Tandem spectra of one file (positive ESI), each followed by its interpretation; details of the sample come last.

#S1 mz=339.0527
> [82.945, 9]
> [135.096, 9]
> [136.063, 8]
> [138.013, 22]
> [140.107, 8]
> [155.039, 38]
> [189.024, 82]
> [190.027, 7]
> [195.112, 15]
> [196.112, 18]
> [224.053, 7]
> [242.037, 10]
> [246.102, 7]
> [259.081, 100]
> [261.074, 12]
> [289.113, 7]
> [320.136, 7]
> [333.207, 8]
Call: No annotation. Retention 134 s.

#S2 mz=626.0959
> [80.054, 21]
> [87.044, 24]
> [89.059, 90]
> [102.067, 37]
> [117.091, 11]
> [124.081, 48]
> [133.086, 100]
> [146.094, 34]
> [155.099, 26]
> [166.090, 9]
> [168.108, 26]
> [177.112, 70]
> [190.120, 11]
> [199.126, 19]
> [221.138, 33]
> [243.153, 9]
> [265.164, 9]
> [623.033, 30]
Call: By mass alone: 89.059 C4H9O2+, 87.044 C4H7O2+. Commonly read as 89.059 (polyethylene glycol unit), though other structures fit. Retention 280 s.

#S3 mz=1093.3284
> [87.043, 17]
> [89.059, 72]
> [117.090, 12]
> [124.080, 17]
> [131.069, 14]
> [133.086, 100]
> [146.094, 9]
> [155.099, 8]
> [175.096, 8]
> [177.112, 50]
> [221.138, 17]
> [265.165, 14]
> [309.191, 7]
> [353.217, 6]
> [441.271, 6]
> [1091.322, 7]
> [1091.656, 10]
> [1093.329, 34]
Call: By mass alone: 89.059 C4H9O2+, 87.043 C4H7O2+. Commonly read as 89.059 (polyethylene glycol unit), though other structures fit. Retention 270 s.

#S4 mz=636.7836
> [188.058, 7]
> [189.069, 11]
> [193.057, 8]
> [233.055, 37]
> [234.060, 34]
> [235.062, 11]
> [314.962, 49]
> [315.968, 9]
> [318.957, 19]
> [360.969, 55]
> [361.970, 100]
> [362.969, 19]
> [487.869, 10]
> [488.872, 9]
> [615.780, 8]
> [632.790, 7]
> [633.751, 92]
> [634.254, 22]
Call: Likely inorganic or metal-containing ion. Retention 56 s.

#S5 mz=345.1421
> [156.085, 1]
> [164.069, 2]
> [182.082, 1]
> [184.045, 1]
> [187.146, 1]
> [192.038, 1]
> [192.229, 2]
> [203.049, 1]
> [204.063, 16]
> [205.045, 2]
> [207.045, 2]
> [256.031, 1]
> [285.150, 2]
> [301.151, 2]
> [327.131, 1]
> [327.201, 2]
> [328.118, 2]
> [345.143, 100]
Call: C16H22N2NaO5+; most likely C16H22N2O5 as [M+Na]+. No structure assigned. This ion alone may not settle the call. Retention 181 s.
Assigned peaks: 204.063 C9H11NNaO3+ (loss of C7H11NO2) | 301.151 C15H22N2NaO3+ (loss of CO2) | 327.131 C16H20N2NaO4+ (loss of H2O) | 345.143 C16H22N2NaO5+ precursor

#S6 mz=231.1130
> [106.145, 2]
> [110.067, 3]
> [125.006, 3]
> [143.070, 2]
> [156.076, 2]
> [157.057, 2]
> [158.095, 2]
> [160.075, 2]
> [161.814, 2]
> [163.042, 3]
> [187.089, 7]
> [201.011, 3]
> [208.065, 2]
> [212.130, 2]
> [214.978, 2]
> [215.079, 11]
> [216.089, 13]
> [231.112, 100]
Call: C13H15N2O2+; most likely C13H14N2O2 as [M+H]+. No structure assigned. Retention 224 s.

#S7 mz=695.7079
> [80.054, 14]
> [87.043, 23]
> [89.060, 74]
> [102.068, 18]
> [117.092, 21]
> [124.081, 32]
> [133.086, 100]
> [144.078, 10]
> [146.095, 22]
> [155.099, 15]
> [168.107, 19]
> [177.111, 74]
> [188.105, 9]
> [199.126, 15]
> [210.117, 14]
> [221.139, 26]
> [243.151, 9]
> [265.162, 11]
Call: By mass alone: 117.092 C6H13O2+, 89.060 C4H9O2+, 87.043 C4H7O2+. Commonly read as 89.060 (polyethylene glycol unit), though other structures fit. Retention 282 s.

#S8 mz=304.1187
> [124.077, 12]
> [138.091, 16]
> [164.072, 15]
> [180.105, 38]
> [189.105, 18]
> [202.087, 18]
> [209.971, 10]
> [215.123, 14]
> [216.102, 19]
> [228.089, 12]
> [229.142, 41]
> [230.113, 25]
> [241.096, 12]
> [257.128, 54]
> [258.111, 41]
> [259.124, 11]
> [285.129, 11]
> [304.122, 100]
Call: By mass alone: 138.091 C8H12NO+. Retention 206 s.

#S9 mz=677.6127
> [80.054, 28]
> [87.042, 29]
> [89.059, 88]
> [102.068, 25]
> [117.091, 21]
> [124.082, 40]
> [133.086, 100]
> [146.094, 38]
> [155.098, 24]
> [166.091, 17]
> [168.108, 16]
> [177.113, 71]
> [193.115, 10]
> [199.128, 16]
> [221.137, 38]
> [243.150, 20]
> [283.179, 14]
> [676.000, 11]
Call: By mass alone: 89.059 C4H9O2+. Commonly read as 89.059 (polyethylene glycol unit), though other structures fit. Retention 287 s.

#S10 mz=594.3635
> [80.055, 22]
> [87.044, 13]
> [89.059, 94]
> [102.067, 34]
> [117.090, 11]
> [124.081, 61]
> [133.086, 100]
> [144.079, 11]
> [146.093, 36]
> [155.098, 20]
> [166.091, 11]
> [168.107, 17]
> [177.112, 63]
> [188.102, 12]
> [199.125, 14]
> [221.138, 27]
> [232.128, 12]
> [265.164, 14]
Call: By mass alone: 89.059 C4H9O2+, 87.044 C4H7O2+. Commonly read as 89.059 (polyethylene glycol unit), though other structures fit. Retention 284 s.

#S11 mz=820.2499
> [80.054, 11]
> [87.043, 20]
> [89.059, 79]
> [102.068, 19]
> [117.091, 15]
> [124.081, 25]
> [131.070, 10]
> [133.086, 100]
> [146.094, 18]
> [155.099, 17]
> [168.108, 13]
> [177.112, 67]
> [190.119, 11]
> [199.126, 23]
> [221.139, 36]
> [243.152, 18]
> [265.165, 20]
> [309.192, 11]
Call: By mass alone: 89.059 C4H9O2+, 87.043 C4H7O2+. Commonly read as 89.059 (polyethylene glycol unit), though other structures fit. Retention 271 s.

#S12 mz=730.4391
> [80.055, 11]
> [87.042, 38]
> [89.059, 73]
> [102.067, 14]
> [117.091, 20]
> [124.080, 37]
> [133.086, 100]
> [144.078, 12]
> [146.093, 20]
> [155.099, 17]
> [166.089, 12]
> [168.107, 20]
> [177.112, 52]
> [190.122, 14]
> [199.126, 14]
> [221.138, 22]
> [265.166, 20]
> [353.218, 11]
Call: By mass alone: 117.091 C6H13O2+, 89.059 C4H9O2+. Commonly read as 89.059 (polyethylene glycol unit), though other structures fit. Retention 284 s.

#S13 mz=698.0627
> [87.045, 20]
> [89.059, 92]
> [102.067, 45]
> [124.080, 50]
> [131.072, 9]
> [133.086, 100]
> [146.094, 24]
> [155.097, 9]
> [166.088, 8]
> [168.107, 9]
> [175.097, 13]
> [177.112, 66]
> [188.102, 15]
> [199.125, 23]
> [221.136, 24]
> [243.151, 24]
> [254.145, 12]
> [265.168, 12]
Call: By mass alone: 89.059 C4H9O2+. Commonly read as 89.059 (polyethylene glycol unit), though other structures fit. Retention 286 s.

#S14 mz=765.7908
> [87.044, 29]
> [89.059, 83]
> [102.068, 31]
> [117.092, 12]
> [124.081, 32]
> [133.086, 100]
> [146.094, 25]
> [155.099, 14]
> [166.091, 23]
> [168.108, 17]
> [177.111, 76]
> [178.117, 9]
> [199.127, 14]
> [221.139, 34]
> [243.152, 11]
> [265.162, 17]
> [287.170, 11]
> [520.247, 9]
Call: By mass alone: 89.059 C4H9O2+, 87.044 C4H7O2+. Commonly read as 89.059 (polyethylene glycol unit), though other structures fit. Retention 282 s.

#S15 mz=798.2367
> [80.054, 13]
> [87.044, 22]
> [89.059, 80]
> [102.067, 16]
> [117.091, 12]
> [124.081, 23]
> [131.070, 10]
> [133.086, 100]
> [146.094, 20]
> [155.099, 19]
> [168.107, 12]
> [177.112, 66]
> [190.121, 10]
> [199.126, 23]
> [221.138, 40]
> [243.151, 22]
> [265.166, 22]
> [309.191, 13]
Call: By mass alone: 117.091 C6H13O2+, 89.059 C4H9O2+, 87.044 C4H7O2+. Commonly read as 89.059 (polyethylene glycol unit), though other structures fit. Retention 270 s.

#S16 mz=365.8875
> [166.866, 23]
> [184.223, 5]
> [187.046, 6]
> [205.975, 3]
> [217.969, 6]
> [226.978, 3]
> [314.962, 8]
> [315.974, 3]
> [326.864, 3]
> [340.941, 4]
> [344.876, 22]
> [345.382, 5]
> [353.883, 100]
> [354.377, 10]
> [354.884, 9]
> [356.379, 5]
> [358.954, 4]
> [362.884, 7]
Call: Likely inorganic or metal-containing ion. Retention 63 s.

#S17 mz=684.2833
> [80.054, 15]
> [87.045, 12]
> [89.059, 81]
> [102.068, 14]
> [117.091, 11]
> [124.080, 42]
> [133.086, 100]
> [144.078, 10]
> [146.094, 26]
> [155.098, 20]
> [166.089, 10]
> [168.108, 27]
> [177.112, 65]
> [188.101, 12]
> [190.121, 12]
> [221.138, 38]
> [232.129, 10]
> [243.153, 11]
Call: By mass alone: 89.059 C4H9O2+, 87.045 C4H7O2+. Commonly read as 89.059 (polyethylene glycol unit), though other structures fit. Retention 283 s.

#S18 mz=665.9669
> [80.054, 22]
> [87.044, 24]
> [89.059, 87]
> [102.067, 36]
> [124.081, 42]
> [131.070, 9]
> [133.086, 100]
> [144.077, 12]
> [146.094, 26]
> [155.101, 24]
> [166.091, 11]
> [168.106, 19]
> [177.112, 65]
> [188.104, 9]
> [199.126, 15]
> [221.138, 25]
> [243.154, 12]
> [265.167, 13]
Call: By mass alone: 89.059 C4H9O2+, 87.044 C4H7O2+. Commonly read as 89.059 (polyethylene glycol unit), though other structures fit. Retention 282 s.

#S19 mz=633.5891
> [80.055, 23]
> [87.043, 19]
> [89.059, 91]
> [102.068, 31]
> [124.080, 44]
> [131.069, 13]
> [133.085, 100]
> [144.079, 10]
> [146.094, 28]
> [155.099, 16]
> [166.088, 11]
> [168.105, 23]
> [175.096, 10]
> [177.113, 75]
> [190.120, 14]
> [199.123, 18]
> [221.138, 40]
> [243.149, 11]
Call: By mass alone: 89.059 C4H9O2+, 87.043 C4H7O2+. Commonly read as 89.059 (polyethylene glycol unit), though other structures fit. Retention 286 s.

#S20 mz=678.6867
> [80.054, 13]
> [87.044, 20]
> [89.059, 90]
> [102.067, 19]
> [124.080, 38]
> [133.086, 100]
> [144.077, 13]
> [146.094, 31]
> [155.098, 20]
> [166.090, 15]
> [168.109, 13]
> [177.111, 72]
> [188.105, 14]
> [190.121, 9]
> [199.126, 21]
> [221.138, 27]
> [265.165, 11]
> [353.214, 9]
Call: By mass alone: 89.059 C4H9O2+, 87.044 C4H7O2+. Commonly read as 89.059 (polyethylene glycol unit), though other structures fit. Retention 283 s.

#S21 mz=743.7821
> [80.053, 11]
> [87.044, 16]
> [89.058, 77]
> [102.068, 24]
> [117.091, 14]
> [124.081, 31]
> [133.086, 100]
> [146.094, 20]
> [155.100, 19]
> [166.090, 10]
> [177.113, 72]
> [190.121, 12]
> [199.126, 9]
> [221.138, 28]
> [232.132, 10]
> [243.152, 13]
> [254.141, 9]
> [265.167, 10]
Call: By mass alone: 117.091 C6H13O2+, 87.044 C4H7O2+. Retention 282 s.

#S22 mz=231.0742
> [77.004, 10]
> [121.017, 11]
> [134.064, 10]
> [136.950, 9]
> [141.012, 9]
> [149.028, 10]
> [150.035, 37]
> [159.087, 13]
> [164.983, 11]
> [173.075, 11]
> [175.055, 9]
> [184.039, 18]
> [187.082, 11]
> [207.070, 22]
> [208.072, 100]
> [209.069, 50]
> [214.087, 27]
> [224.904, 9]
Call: Tentative composition C10H12N2NaO3+. This ion alone may not settle the call. Much of the strong signal is not assigned to this ion. Retention 164 s.

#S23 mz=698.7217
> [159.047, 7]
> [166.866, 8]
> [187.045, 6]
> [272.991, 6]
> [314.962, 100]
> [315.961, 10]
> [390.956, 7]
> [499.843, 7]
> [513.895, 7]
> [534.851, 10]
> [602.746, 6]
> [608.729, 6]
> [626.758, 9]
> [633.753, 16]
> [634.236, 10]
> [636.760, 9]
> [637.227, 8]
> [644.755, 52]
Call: Likely inorganic or metal-containing ion. Retention 50 s.

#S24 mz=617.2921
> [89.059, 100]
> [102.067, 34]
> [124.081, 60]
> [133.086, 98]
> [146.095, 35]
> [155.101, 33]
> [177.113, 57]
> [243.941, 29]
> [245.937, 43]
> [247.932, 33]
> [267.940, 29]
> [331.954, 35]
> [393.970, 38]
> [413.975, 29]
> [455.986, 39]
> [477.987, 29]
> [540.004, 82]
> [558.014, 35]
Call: By mass alone: 89.059 C4H9O2+. Commonly read as 89.059 (polyethylene glycol unit), though other structures fit. Retention 284 s.

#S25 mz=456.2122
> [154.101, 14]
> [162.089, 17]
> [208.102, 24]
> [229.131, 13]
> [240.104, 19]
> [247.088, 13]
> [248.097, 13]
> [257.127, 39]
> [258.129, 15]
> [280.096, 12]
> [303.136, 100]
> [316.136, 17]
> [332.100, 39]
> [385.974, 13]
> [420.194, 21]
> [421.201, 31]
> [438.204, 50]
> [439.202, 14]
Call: Tentative composition C24H30N3O6+. Retention 198 s.
Assigned peaks: 247.088 C16H11N2O+ | 257.127 C15H17N2O2+ (loss of C9H13NO4) | 280.096 C17H14NO3+ (loss of C7H16N2O3) | 303.136 C21H19O2+ (loss of C3H11N3O4) | 332.100 C16H16N2O6+• | 421.201 C24H27N3O4+• | 438.204 C24H28N3O5+ (loss of H2O)
Possible structures for C24H29N3O6 [M+H]+ (probability): COC(=O)c1[nH]c(C)c(C(O)=C2C(=O)C(=O)N(CCN(C)C)C2c2ccccc2OC)c1C: 0.21 | COC(=O)c1[nH]c(C)c(C(O)=C2C(=O)C(=O)N(CCN(C)C)C2c2ccc(OC)cc2)c1C: 0.14 | none of these: 0.65

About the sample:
Sample origin: Homo sapiens
MS platform: maXis impact HD
Preparation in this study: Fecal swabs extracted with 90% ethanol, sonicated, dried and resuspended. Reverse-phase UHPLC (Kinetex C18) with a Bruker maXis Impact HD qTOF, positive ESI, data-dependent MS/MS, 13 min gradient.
Material: stool (fecal swab)
Extract: 90% ethanol-water
Method: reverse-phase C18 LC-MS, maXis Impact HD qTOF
Title: American Gut Phase 1 - Metabolomics
Repository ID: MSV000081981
